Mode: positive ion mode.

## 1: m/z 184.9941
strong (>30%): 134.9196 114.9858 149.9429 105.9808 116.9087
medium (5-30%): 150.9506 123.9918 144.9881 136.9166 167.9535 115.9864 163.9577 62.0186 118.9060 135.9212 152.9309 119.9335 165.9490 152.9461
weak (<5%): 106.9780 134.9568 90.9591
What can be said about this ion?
Reads as inorganic or metal-containing ion. (p = 0.65). Elutes at 47 s.

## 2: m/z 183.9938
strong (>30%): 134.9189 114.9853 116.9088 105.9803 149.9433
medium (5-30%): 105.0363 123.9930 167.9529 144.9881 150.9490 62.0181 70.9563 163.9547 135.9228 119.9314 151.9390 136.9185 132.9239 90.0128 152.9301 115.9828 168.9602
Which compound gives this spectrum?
Reads as inorganic or metal-containing ion. (p = 0.80). Elutes at 39 s.

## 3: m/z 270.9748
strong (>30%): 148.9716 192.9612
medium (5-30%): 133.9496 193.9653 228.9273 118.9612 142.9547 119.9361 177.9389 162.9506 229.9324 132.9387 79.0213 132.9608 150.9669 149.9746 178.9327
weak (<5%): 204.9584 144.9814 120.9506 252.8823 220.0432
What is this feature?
Reads as inorganic or metal-containing ion. (p = 0.80). Elutes at 41 s.

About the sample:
Acquired on: impact
Study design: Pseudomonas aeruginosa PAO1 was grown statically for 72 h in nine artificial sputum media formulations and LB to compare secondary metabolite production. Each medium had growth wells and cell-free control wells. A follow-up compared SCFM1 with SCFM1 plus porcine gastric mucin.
Run details: run type: standard; material: PA mix standards: phenazines, quinolones, homoserine lactones, rhamnolipids; setting: static 24-well plate, 37 C; time: 72 h
Project: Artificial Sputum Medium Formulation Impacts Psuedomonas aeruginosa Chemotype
